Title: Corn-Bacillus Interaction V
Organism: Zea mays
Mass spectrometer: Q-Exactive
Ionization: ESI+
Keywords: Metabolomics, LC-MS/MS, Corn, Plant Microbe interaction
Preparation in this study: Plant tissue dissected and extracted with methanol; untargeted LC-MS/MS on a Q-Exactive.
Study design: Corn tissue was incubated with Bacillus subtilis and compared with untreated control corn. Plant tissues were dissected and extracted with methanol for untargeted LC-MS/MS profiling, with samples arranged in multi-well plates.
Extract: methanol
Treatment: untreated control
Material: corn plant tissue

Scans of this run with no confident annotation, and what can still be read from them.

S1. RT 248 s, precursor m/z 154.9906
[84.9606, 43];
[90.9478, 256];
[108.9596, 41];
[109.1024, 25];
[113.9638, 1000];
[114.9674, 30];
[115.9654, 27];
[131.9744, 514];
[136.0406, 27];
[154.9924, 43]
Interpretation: Likely inorganic or metal-containing ion.

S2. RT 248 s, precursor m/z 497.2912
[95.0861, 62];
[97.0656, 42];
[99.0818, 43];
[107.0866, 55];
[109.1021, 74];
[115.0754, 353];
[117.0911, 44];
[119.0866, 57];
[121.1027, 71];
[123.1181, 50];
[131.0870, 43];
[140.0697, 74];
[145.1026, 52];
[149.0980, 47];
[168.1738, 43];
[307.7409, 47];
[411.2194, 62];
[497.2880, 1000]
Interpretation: Tentative composition C30H41O6+. This scan alone may not settle the call.
Annotated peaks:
- 497.2880: precursor
- 411.2194: C25H31O5+ (C5H10O lost)
- 123.1181: C9H15+
- 119.0866: C9H11+
- 117.0911: C6H13O2+
- 115.0754: C6H11O2+
- 109.1021: C8H13+
- 107.0866: C8H11+
- 97.0656: C6H9O+
- 95.0861: C7H11+

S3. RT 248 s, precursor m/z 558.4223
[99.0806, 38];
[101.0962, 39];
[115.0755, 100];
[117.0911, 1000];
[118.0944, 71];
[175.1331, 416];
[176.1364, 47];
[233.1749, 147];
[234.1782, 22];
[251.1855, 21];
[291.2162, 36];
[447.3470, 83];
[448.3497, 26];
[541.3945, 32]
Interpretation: [M+NH4]+ of C27H56O10; best candidate, uncertain: PPG (9), CC(O)COC(C)COC(C)COC(C)COC(C)COC(C)COC(C)COC(C)COC(C)CO. Likely class: Organooxygen compounds.
Annotated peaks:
- 233.1749: C12H25O4+
- 175.1331: C9H19O3+
- 117.0911: C6H13O2+
- 115.0755: C6H11O2+
Chance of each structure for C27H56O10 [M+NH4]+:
- PPG (9), CC(O)COC(C)COC(C)COC(C)COC(C)COC(C)COC(C)COC(C)COC(C)CO (0.67)
- none of these (0.33)

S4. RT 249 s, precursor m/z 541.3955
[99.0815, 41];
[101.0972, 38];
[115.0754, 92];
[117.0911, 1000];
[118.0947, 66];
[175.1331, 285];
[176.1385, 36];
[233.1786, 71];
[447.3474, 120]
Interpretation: [M+H]+ of C27H56O10; best candidate, uncertain: PPG (9), CC(O)COC(C)COC(C)COC(C)COC(C)COC(C)COC(C)COC(C)COC(C)CO.
Annotated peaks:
- 175.1331: C9H19O3+
- 117.0911: C6H13O2+
- 115.0754: C6H11O2+
- 99.0815: C6H11O+
Chance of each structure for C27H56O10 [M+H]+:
- PPG (9), CC(O)COC(C)COC(C)COC(C)COC(C)COC(C)COC(C)COC(C)COC(C)CO (0.67)
- none of these (0.33)

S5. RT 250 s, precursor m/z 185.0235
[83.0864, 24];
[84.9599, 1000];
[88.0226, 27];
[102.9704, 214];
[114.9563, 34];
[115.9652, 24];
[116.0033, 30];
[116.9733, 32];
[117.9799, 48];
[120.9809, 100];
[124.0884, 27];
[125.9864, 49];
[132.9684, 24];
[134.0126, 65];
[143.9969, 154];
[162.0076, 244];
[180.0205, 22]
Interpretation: Probably not a sample metabolite as such: calcium adduct ion, CaC5H9N2O3+.

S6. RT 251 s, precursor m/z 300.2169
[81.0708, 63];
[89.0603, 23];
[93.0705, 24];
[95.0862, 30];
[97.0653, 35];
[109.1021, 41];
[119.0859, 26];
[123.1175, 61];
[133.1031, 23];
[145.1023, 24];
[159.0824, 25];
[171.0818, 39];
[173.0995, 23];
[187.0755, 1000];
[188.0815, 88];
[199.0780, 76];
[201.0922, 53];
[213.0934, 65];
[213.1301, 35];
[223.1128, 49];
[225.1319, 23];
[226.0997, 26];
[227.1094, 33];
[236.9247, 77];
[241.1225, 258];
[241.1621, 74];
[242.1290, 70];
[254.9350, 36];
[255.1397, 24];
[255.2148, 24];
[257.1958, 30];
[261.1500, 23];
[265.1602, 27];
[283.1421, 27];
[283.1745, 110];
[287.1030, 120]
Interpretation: Tentative composition C16H30NO4+. Much of the strong signal is not assigned to this ion.

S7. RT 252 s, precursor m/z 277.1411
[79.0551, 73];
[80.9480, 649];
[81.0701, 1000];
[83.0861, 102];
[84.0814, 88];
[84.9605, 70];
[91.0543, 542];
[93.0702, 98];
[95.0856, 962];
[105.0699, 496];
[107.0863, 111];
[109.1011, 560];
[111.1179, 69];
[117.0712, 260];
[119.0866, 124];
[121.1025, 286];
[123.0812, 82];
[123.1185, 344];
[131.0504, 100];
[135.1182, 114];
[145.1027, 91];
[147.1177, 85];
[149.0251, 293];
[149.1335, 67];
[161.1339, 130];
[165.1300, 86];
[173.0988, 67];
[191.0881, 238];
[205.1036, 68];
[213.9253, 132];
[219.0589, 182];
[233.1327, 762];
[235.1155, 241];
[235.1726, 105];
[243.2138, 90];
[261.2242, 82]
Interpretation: Small ions: 149.1335 C11H17+, 147.1177 C11H15+, 123.0812 C8H11O+, 119.0866 C9H11+, 111.1179 C8H15+, 109.1011 C8H13+, 107.0863 C8H11+, 105.0699 C8H9+, 95.0856 C7H11+, 93.0702 C7H9+, 91.0543 C7H7+, 84.0814 C5H10N+, 83.0861 C6H11+, 81.0701 C6H9+, 79.0551 C6H7+. Often a marker: 91.0543 (benzyl or tropylium); isomers are possible.

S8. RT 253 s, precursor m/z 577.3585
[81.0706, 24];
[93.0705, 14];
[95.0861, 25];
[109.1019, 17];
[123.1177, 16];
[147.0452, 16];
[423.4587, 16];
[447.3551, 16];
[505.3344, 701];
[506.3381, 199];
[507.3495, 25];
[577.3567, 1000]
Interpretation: Tentative composition C27H54NaO11+. This scan alone may not settle the call.
Chance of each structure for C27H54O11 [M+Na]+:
- CCCCCCCCOCCOCCOCCOCCOCCOCCOCCOCCOCCC(=O)O (0.32)
- none of these (0.68)
